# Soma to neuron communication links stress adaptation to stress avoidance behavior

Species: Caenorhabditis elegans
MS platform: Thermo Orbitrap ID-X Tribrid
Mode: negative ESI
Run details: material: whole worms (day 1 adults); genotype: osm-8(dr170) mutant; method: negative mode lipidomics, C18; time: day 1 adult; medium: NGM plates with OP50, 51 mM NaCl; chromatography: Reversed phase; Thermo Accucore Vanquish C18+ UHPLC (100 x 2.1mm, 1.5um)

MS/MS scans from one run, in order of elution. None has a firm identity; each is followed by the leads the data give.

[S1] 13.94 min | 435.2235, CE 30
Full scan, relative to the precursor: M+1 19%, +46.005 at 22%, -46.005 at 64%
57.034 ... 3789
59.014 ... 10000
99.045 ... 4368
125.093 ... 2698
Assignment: Ion formula probably C20H35O10-. This scan alone may not settle the call.
Peak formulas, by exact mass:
  57.034 C3H5O-
  59.014 C2H3O2-
  99.045 C5H7O2-

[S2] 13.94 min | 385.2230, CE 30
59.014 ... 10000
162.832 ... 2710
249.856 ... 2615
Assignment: Ion formula probably C20H33O7-. The spectrum may be mixed.
Peak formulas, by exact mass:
  59.014 C2H3O2-

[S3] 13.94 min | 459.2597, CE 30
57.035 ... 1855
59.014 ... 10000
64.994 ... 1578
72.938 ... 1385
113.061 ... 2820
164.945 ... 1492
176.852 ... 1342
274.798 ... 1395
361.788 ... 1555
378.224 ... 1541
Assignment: Ion formula probably C23H39O9-. This scan alone may not settle the call. The spectrum may be mixed.
Peak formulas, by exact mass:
  57.035 C3H5O-
  59.014 C2H3O2-
  113.061 C6H9O2-

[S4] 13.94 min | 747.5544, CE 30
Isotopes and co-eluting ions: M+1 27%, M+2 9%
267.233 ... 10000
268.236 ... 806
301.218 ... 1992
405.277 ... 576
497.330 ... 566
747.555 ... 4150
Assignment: Ion formula probably C41H80O9P-.
Peak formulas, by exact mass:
  267.233 C17H31O2-
  301.218 C20H29O2-
  405.277 C21H42O5P-
  747.555 C41H80O9P- (precursor)

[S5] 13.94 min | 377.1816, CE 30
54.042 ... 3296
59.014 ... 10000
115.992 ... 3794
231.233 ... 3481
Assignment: The ion is C17H29O9-. This scan alone may not settle the call. Some main peaks are unassigned, so the spectrum may be mixed. The spectrum may be mixed.

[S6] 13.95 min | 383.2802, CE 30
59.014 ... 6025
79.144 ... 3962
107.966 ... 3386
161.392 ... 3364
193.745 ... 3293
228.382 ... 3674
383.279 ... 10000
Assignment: Ion formula probably C22H39O5-. This scan alone may not settle the call. Some main peaks are unassigned, so the spectrum may be mixed. The spectrum may be mixed.

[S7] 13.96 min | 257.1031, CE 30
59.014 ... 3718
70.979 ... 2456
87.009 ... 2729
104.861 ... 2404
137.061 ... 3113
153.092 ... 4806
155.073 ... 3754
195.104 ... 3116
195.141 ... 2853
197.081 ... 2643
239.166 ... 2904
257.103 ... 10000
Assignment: The ion is C12H17O6-. This scan alone may not settle the call. The spectrum may be mixed.

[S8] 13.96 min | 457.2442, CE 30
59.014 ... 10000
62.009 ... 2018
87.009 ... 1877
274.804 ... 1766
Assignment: Ion formula probably C23H37O9-. This scan alone may not settle the call. The spectrum may be mixed.
Peak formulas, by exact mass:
  59.014 C2H3O2-
  87.009 C3H3O3-

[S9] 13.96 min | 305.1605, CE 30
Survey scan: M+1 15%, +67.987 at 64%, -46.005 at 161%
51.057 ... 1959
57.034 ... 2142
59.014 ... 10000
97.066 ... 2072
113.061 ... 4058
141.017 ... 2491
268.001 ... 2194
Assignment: Ion formula probably C14H25O7-. This scan alone may not settle the call.
Peak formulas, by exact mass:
  57.034 C3H5O-
  59.014 C2H3O2-
  97.066 C6H9O-
  113.061 C6H9O2- loss of C8H16O5

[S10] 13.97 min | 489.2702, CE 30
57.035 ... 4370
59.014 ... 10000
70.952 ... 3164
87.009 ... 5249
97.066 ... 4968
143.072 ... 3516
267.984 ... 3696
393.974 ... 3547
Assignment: Ion formula probably C24H41O10-. The spectrum may be mixed.
Peak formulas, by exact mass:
  57.035 C3H5O-
  59.014 C2H3O2-
  87.009 C3H3O3-
  97.066 C6H9O-
  143.072 C7H11O3-

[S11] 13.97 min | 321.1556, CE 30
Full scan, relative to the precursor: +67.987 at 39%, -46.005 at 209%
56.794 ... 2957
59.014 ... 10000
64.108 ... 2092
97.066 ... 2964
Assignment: The ion is C14H25O8-. This scan alone may not settle the call.
Peak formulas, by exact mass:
  59.014 C2H3O2-
  97.066 C6H9O-

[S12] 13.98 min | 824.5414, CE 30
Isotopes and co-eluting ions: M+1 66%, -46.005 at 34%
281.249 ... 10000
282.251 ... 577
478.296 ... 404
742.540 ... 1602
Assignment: Ion formula probably C43H80NNaO10P-. Another ion of the same compound would help confirm this.
Peak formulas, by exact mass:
  281.249 C18H33O2-
  742.540 C41H77NO8P- loss of C2H3NaO2

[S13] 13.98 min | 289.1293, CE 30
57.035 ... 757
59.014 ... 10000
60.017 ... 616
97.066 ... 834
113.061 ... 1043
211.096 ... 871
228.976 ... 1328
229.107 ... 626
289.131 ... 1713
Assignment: Ion formula probably C13H21O7-. The spectrum may be mixed.
Peak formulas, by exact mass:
  57.035 C3H5O-
  59.014 C2H3O2-
  97.066 C6H9O- loss of C7H12O6
  113.061 C6H9O2- loss of C7H12O5
  289.131 C13H21O7- (precursor)

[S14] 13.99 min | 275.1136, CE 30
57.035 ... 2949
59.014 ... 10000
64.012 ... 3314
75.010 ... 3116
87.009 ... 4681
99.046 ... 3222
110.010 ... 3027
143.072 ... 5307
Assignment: Ion formula probably C12H19O7-. The spectrum may be mixed.
Peak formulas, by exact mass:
  57.035 C3H5O-
  59.014 C2H3O2-
  75.010 C2H3O3-
  87.009 C3H3O3- loss of C9H16O4
  99.046 C5H7O2- loss of C7H12O5
  143.072 C7H11O3- loss of C5H8O4

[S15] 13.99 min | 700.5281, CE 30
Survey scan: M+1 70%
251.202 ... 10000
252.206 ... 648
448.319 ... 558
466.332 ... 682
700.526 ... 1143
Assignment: A weak lead: PE O-34:2, C39H76NO7P, [M-H]-.
Peak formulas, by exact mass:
  251.202 C16H27O2-
  448.319 C23H47NO5P-
  466.332 C23H49NO6P-
  700.526 C39H75NO7P- (precursor)
